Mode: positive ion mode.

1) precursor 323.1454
strong (>30%): 323.144 [C15H24NaO6+ precursor]
medium (5-30%): 251.125 [C12H20NaO4+ loss of C3H4O2]
weak (<5%): 95.085 [C7H11+] 107.085 [C8H11+] 109.100 [C8H13+] 179.104 [C9H16NaO2+] 193.082 [C9H14NaO3+] 207.098 [C10H16NaO3+] 235.109 277.121 287.162 287.197 287.998 291.099 295.132 305.115 305.173 305.209
Annotation?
Ion formula probably C15H24NaO6+. Estimated probability 0.88. Elutes at 498 s.

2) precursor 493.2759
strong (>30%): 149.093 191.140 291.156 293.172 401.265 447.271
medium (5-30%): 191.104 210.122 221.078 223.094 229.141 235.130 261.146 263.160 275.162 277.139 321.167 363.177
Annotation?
Neutral losses: CH2O2 to 447.271. Elutes at 500 s.

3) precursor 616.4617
strong (>30%): 59.049 [C3H7O+] 117.091 [C6H13O2+]
medium (5-30%): 59.047 99.080 [C6H11O+] 101.096 [C6H13O+] 115.075 [C6H11O2+] 175.132 [C9H19O3+] 233.174 [C12H25O4+]
weak (<5%): 57.034 [C3H5O+] 87.043 135.101 157.122 159.137 202.064 263.121 265.104 274.306 558.436
What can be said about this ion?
Tentatively PPG (10), CC(O)COC(C)COC(C)COC(C)COC(C)COC(C)COC(C)COC(C)COC(C)COC(C)CO (C30H62O11, [M+NH4]+). Class: Organooxygen compounds. Estimated probability 0.65. Elutes at 501 s.
Possible structures for C30H62O11 [M+NH4]+ (probability): PPG (10), CC(O)COC(C)COC(C)COC(C)COC(C)COC(C)COC(C)COC(C)COC(C)COC(C)CO, p=65% | CC(O)COC(C)COC(C)COC(C)COC(C)COCC(C)OCC(C)OCC(C)OCC(C)OCC(C)O, p=7% | other, p=28%

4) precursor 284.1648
strong (>30%): 172.040 [C5H11NNaO2S+]
medium (5-30%): 155.055 284.165 [C13H27NNaO2S+ precursor]
weak (<5%): 94.026 94.062 122.057 123.065 171.032 184.089 190.050
Which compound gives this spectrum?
Ion formula probably C13H27NNaO2S+. Estimated probability 0.57. Elutes at 504 s.

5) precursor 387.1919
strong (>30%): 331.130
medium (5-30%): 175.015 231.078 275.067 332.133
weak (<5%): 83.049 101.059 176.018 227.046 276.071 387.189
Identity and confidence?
Ion formula probably C21H27N2O5+. This scan alone may not settle the call. Elutes at 505 s.

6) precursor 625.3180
strong (>30%): 211.093 [C9H16NaO4+] 437.213 [C21H34NaO8+] 625.317 [C30H50NaO12+ precursor]
medium (5-30%): 227.127 [C12H19O4+] 438.216
weak (<5%): 125.096 171.101 189.112 [C9H17O4+] 193.082 212.097 249.109 381.184 415.232 [C21H35O8+] 416.231
What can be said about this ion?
Ion formula probably C30H50NaO12+. Elutes at 508 s.

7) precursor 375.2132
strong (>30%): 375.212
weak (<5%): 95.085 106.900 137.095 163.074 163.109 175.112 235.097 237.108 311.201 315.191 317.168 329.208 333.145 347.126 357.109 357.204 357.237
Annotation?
Ion formula C20H32NaO5+; adduct and structure open. Elutes at 508 s.

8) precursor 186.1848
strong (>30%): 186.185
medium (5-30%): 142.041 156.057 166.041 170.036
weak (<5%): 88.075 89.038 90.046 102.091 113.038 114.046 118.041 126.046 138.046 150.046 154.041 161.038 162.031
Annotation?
Ion formula probably C11H24NO+. The call may need more than this one scan. Elutes at 515 s.

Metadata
Source given for the study: environmental samples
Mass spectrometer: LTQ Orbitrap Elite
Sample: material: sea spray aerosol on filter
Dataset: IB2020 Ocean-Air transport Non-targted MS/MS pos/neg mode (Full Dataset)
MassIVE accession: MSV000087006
